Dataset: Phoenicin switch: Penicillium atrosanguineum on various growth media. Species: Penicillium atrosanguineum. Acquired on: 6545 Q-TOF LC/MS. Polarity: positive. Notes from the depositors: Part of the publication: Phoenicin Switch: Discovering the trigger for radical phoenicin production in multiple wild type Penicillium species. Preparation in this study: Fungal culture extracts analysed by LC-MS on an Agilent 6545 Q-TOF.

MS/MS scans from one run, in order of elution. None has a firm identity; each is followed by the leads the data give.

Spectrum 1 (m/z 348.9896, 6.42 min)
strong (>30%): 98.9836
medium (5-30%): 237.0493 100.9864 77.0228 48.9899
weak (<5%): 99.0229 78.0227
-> Best ion formula, uncertain: C9H18Cl3NaO4P+. A better scan would help confirm this.

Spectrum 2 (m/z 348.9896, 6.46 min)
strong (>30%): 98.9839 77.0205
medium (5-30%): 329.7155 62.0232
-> Best ion formula, uncertain: C9H18Cl3NaO4P+. A better scan would help confirm this.

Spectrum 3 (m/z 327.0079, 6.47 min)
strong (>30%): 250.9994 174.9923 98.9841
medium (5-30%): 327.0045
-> Best ion formula, uncertain: C9H19Cl3O4P+.
